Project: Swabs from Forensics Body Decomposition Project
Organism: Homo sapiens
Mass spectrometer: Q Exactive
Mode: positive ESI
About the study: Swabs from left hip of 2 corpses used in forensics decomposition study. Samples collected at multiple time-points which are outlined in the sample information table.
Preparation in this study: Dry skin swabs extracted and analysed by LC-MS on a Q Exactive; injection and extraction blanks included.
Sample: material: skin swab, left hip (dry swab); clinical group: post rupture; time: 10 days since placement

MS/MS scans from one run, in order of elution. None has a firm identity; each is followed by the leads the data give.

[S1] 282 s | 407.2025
> 33 %: [95.0608, 112.0872, 149.1324 [C11H17+], 347.1825 [C18H28NaO5+], 407.2020 [C20H32NaO7+ precursor]]
8–33 %: [79.0547 [C6H7+], 81.0704 [C6H9+], 93.0703 [C7H9+], 95.0859 [C7H11+], 105.0701 [C8H9+], 107.0858 [C8H11+], 109.1014 [C8H13+], 113.0711, 119.0856 [C9H11+], 121.1013 [C9H13+], 147.1167 [C11H15+], 148.0602, 150.1357, 287.1613 [C16H24NaO3+], 348.1857, 391.2975]
≤ 8 %: [83.0609, 83.0860 [C6H11+], 91.0546 [C7H7+], 126.0219, 130.0498, 131.0856 [C10H11+], 135.1166 [C10H15+], 145.1010 [C11H13+], 205.1582 [C14H21O+], 209.1534 [C13H21O2+], 269.1742, 288.1651, 289.1784 [C16H26NaO3+], 349.1604, 349.1981 [C18H30NaO5+]]
Annotation: Likely formula C20H32O7 ([M+Na]+, ion C20H32NaO7+). This ion alone may not settle the call.

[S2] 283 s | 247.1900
> 33 %: [81.0704 [C6H9+], 85.1017 [C6H13+], 95.0859 [C7H11+], 124.0870, 155.1429 [C10H19O+], 229.1794 [C13H25O3+]]
8–33 %: [93.0703 [C7H9+], 109.1014 [C8H13+], 137.1324 [C10H17+], 156.1463, 173.1534 [C10H21O2+], 230.1828]
≤ 8 %: [75.0446 [C3H7O2+], 79.0548 [C6H7+], 82.0737, 83.0860 [C6H11+], 85.0653, 86.1050, 89.0602 [C4H9O2+], 91.0546 [C7H7+], 96.0892, 97.1015, 103.0755 [C5H11O2+], 105.0700 [C8H9+], 107.0858 [C8H11+], 119.0857 [C9H11+], 121.1012 [C9H13+], 125.0902, 131.0853 [C10H11+], 133.1012, 135.1169 [C10H15+], 145.1008, 147.1168 [C11H15+], 148.0868, 187.1480, 189.1635]
Annotation: Tentatively the lipid MG 10:0 (C13H26O4, [M+H]+).

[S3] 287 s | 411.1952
> 33 %: [149.1324 [C11H17+], 351.1773 [C17H28NaO6+], 411.1986 [C19H32NaO8+ precursor]]
8–33 %: [79.0548 [C6H7+], 81.0704 [C6H9+], 93.0703 [C7H9+], 107.0858 [C8H11+], 121.1013 [C9H13+], 130.0499, 147.0763, 291.1563 [C15H24NaO4+], 352.1806]
≤ 8 %: [83.0860 [C6H11+], 84.0449, 85.0289 [C4H5O2+], 85.0652, 89.0602, 91.0547 [C7H7+], 95.0495 [C6H7O+], 95.0859 [C7H11+], 102.0552, 105.0701 [C8H9+], 109.1013 [C8H13+], 119.0857 [C9H11+], 131.0857 [C10H11+], 133.1011, 145.1010 [C11H13+], 147.1166, 148.0601, 150.1359, 173.1324 [C13H17+], 209.1533 [C13H21O2+], 231.1354 [C13H20NaO2+], 231.1728, 292.1599, 351.2108]
Annotation: Likely formula C19H32O8 ([M+Na]+, ion C19H32NaO8+).

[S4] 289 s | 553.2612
> 33 %: [173.1325 [C13H17+], 289.1535, 433.2193 [C22H34NaO7+], 493.2403 [C24H38NaO9+], 553.2609 [C26H42NaO11+ precursor]]
8–33 %: [79.0548 [C6H7+], 81.0704 [C6H9+], 87.0445 [C4H7O2+], 89.0602 [C4H9O2+], 91.0547 [C7H7+], 93.0703 [C7H9+], 95.0496 [C6H7O+], 95.0860 [C7H11+], 98.9845, 101.0601 [C5H9O2+], 105.0702 [C8H9+], 107.0859 [C8H11+], 117.0701 [C9H9+], 119.0857 [C9H11+], 121.1014 [C9H13+], 129.0700 [C10H9+], 131.0856 [C10H11+], 133.0859, 133.1010, 143.0855 [C11H11+], 145.1011 [C11H13+], 157.1013 [C12H13+], 171.1167 [C13H15+], 197.1325 [C15H17+], 255.1737, 313.1774 [C18H26NaO3+], 373.1982 [C20H30NaO5+], 434.2235, 435.1938, 494.2443, 495.2168]
Annotation: Likely formula C26H42O11 ([M+Na]+, ion C26H42NaO11+). This scan alone may not settle the call.

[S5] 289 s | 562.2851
> 33 %: [98.9845, 245.1533 [C16H21O2+], 279.2314 [C18H31O2+]]
8–33 %: [79.0548 [C6H7+], 81.0704 [C6H9+], 85.1017 [C6H13+], 89.0602 [C4H9O2+], 93.0703 [C7H9+], 95.0859 [C7H11+], 105.0702 [C8H9+], 107.0858 [C8H11+], 109.1014 [C8H13+], 113.0963 [C7H13O+], 119.0857 [C9H11+], 121.1013 [C9H13+], 131.0855 [C10H11+], 133.1011, 135.1168 [C10H15+], 143.0854 [C11H11+], 145.1010 [C11H13+], 147.1167 [C11H15+], 151.1116 [C10H15O+], 185.1324 [C14H17+], 227.1430 [C16H19O+], 246.1566, 247.1692 [C16H23O2+], 261.2209 [C18H29O+], 277.2159 [C18H29O2+], 280.2347]
≤ 8 %: [91.0546 [C7H7+], 117.0700 [C9H9+], 149.1324 [C11H17+], 157.1010 [C12H13+], 187.1481 [C14H19+], 263.1637 [C16H23O3+], 297.2420 [C18H33O3+]]
Annotation: Likely formula C26H40O12 ([M+NH4]+, ion C26H44NO12+). This scan alone may not settle the call.

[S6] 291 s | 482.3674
> 33 %: [99.0808 [C6H11O+], 157.1222 [C9H17O2+], 185.1534 [C11H21O2+]]
8–33 %: [81.0704 [C6H9+], 87.0445 [C4H7O2+], 89.0602 [C4H9O2+], 95.0859 [C7H11+], 101.0964 [C6H13O+], 114.0664, 115.0756 [C6H11O2+], 117.0912 [C6H13O2+], 133.0860, 133.1012, 147.1167 [C11H15+], 158.1279, 175.1329 [C9H19O3+], 202.0822, 215.1639 [C12H23O3+], 363.2198, 423.2458]
≤ 8 %: [79.0548 [C6H7+], 83.0869, 91.0547 [C7H7+], 93.0713, 95.0618, 97.0653 [C6H9O+], 105.0702 [C8H9+], 107.0871, 109.1014 [C8H13+], 112.0873, 119.0872, 121.1028, 161.1321 [C12H17+], 422.2271, 447.3471, 465.3431 [C24H49O8+]]
Annotation: Likely formula C24H48O8 ([M+NH4]+, ion C24H52NO8+). This scan alone may not settle the call.

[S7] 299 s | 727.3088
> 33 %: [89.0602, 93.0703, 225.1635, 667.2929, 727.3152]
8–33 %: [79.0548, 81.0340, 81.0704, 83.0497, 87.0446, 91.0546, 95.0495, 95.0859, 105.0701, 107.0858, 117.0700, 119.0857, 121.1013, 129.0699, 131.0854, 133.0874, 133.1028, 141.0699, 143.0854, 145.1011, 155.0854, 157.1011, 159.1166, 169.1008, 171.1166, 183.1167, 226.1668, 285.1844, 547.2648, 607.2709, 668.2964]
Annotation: Losses from the precursor: C2H4O2 to 667.2929. Fragments with one fitting formula: 171.1166 C13H15+, 169.1008 C13H13+, 159.1166 C12H15+, 157.1011 C12H13+, 155.0854 C12H11+, 145.1011 C11H13+, 143.0854 C11H11+, 141.0699 C11H9+, 131.0854 C10H11+, 129.0699 C10H9+, 121.1013 C9H13+, 119.0857 C9H11+, 117.0700 C9H9+, 107.0858 C8H11+, 105.0701 C8H9+, 95.0859 C7H11+, 95.0495 C6H7O+, 93.0703 C7H9+, 91.0546 C7H7+, 89.0602 C4H9O2+, 87.0446 C4H7O2+, 83.0497 C5H7O+, 81.0704 C6H9+, 81.0340 C5H5O+, 79.0548 C6H7+. Often a marker: 91.0546 (benzyl or tropylium), 89.0602 (polyethylene glycol unit); isomers are possible. Ranked ion formulas (unconfirmed): C42H47O11+, score 0.24.

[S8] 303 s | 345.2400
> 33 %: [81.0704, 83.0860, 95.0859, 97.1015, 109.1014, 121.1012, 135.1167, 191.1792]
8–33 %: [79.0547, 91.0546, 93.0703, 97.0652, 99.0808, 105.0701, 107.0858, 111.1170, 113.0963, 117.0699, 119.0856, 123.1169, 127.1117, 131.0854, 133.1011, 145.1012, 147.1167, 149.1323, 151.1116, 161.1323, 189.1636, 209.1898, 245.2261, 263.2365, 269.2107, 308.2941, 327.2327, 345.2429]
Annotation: Ranked ion formulas (unconfirmed): C22H33O3+, score 0.80; C20H34NaO3+, score 0.10. Under C22H33O3+: main product ions: 327.2327 C22H31O2+, 269.2107 C16H29O3+, 263.2365 C18H31O+, 245.2261 C18H29+, 209.1898 C14H25O+, 191.1792 C14H23+, 189.1636 C14H21+, 161.1323 C12H17+, 151.1116 C10H15O+, 149.1323 C11H17+, 147.1167 C11H15+, 145.1012 C11H13+, 135.1167 C10H15+, 131.0854 C10H11+, 127.1117 C8H15O+, 123.1169 C9H15+, 121.1012 C9H13+, 119.0856 C9H11+, 117.0699 C9H9+, 113.0963 C7H13O+, 111.1170 C8H15+, 109.1014 C8H13+, 107.0858 C8H11+, 105.0701 C8H9+, 99.0808 C6H11O+, 97.1015 C7H13+, 97.0652 C6H9O+, 95.0859 C7H11+, 93.0703 C7H9+, 91.0546 C7H7+, 83.0860 C6H11+, 81.0704 C6H9+, 79.0547 C6H7+.

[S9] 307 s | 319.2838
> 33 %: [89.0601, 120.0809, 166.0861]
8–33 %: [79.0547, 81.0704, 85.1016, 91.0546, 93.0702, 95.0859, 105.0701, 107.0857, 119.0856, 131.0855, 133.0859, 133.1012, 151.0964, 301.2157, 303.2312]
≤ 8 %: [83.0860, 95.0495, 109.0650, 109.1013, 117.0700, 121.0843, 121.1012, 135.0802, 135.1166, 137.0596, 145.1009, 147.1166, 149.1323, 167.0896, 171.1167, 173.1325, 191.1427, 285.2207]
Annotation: Fragments with one fitting formula: 120.0809 C8H10N+, 119.0856 C9H11+, 117.0700 C9H9+, 109.1013 C8H13+, 107.0857 C8H11+, 105.0701 C8H9+, 95.0859 C7H11+, 93.0702 C7H9+, 91.0546 C7H7+, 89.0601 C4H9O2+, 85.1016 C6H13+, 83.0860 C6H11+, 81.0704 C6H9+, 79.0547 C6H7+. Often a marker: 120.0809 (phenylalanine immonium), 89.0601 (polyethylene glycol unit); isomers are possible.

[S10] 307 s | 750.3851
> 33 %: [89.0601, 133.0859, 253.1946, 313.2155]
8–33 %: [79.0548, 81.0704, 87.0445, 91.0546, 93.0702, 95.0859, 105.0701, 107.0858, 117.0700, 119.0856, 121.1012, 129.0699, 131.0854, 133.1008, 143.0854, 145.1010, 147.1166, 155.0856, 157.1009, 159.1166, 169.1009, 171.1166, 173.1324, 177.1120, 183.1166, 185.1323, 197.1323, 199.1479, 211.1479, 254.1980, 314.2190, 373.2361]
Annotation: Fragments with one fitting formula: 173.1324 C13H17+, 171.1166 C13H15+, 169.1009 C13H13+, 159.1166 C12H15+, 157.1009 C12H13+, 155.0856 C12H11+, 147.1166 C11H15+, 145.1010 C11H13+, 143.0854 C11H11+, 131.0854 C10H11+, 129.0699 C10H9+, 121.1012 C9H13+, 119.0856 C9H11+, 117.0700 C9H9+, 107.0858 C8H11+, 105.0701 C8H9+, 95.0859 C7H11+, 93.0702 C7H9+, 91.0546 C7H7+, 89.0601 C4H9O2+, 87.0445 C4H7O2+, 81.0704 C6H9+, 79.0548 C6H7+. Often a marker: 91.0546 (benzyl or tropylium), 89.0601 (polyethylene glycol unit); isomers are possible. Ranked ion formulas (unconfirmed): C42H56NO11+, score 0.20.

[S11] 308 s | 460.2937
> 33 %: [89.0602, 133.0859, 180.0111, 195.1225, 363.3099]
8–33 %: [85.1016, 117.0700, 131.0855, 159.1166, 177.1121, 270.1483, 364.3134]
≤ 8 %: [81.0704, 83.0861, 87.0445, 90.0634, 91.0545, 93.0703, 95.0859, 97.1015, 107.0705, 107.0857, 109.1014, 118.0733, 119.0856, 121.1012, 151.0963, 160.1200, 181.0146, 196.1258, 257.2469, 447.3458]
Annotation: Fragments with one fitting formula: 159.1166 C12H15+, 131.0855 C10H11+, 117.0700 C9H9+, 107.0705 C4H11O3+, 95.0859 C7H11+, 89.0602 C4H9O2+, 85.1016 C6H13+, 81.0704 C6H9+. Often a marker: 89.0602 (polyethylene glycol unit); isomers are possible.

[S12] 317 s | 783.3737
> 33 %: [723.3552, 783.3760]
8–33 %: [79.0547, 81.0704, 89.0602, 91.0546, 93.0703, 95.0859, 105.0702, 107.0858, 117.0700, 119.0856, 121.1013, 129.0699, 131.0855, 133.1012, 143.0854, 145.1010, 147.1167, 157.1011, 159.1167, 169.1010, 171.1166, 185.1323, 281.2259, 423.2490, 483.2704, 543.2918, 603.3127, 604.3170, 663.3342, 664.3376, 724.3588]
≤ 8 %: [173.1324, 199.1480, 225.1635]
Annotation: Losses from the precursor: C2H4O2 to 723.3552, C6H12O6 to 603.3127. Fragments with one fitting formula: 173.1324 C13H17+, 171.1166 C13H15+, 169.1010 C13H13+, 159.1167 C12H15+, 157.1011 C12H13+, 147.1167 C11H15+, 145.1010 C11H13+, 143.0854 C11H11+, 131.0855 C10H11+, 129.0699 C10H9+, 121.1013 C9H13+, 119.0856 C9H11+, 117.0700 C9H9+, 107.0858 C8H11+, 105.0702 C8H9+, 95.0859 C7H11+, 93.0703 C7H9+, 91.0546 C7H7+, 89.0602 C4H9O2+, 81.0704 C6H9+, 79.0547 C6H7+. Often a marker: 91.0546 (benzyl or tropylium), 89.0602 (polyethylene glycol unit); isomers are possible.

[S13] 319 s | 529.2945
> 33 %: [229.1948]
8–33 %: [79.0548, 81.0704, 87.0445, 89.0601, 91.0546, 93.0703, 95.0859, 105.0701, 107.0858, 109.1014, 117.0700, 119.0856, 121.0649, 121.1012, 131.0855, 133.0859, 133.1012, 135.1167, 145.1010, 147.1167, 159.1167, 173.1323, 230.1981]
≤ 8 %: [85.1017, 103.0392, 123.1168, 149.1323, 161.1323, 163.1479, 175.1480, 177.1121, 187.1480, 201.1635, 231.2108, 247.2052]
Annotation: Fragments with one fitting formula: 173.1323 C13H17+, 161.1323 C12H17+, 159.1167 C12H15+, 149.1323 C11H17+, 147.1167 C11H15+, 145.1010 C11H13+, 135.1167 C10H15+, 131.0855 C10H11+, 121.1012 C9H13+, 119.0856 C9H11+, 117.0700 C9H9+, 109.1014 C8H13+, 107.0858 C8H11+, 105.0701 C8H9+, 95.0859 C7H11+, 93.0703 C7H9+, 91.0546 C7H7+, 89.0601 C4H9O2+, 87.0445 C4H7O2+, 85.1017 C6H13+, 81.0704 C6H9+, 79.0548 C6H7+. Often a marker: 89.0601 (polyethylene glycol unit); isomers are possible. Ranked ion formulas (unconfirmed): C26H45N2O7S+, score 0.10.

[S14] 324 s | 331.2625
> 33 %: [91.0546 [C7H7+], 105.0701 [C8H9+], 119.0856 [C9H11+], 131.0855 [C10H11+], 331.2625 [C22H35O2+ precursor]]
8–33 %: [79.0548 [C6H7+], 81.0704 [C6H9+], 83.0860 [C6H11+], 93.0703 [C7H9+], 95.0859 [C7H11+], 107.0858 [C8H11+], 109.1014 [C8H13+], 117.0700 [C9H9+], 121.1012 [C9H13+], 133.1011, 135.1167 [C10H15+], 145.1010 [C11H13+], 147.1167 [C11H15+], 159.1166 [C12H15+], 161.1323 [C12H17+], 175.1479 [C13H19+], 183.1166, 189.1636 [C14H21+], 203.1792 [C15H23+], 211.1479, 215.1790 [C16H23+], 247.1689 [C16H23O2+]]
≤ 8 %: [129.0700 [C10H9+], 143.0854 [C11H11+], 169.1010 [C13H13+], 201.1634 [C15H21+], 217.1948 [C16H25+], 233.1534 [C15H21O2+], 261.1844 [C17H25O2+], 295.2415 [C22H31+], 313.2520 [C22H33O+]]
Annotation: Likely formula C22H34O2 ([M+H]+, ion C22H35O2+). Likely class: Fatty Acyls.

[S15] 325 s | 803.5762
> 33 %: [89.0602 [C4H9O2+], 133.0859]
8–33 %: [79.0547 [C6H7+], 81.0704 [C6H9+], 85.1017 [C6H13+], 87.0445 [C4H7O2+], 91.0546 [C7H7+], 93.0703 [C7H9+], 95.0859 [C7H11+], 101.0712, 105.0701 [C8H9+], 107.0858 [C8H11+], 109.1014 [C8H13+], 117.0701 [C9H9+], 117.0912 [C6H13O2+], 119.0856 [C9H11+], 121.1013 [C9H13+], 130.1590, 131.0855 [C10H11+], 133.1008, 135.1168 [C10H15+], 145.1011 [C11H13+], 147.1167 [C11H15+], 159.1166 [C12H15+], 171.1165 [C13H15+], 173.1324 [C13H17+], 177.1121 [C8H17O4+], 185.1324 [C14H17+], 241.2158 [C15H29O2+], 367.2995 [C26H39O+], 427.3213 [C28H43O3+], 487.3418]
≤ 8 %: [143.0855 [C11H11+], 157.1011 [C12H13+], 161.1326 [C12H17+], 309.2825]
Annotation: Ion formula probably C40H83O15+. This ion alone may not settle the call.
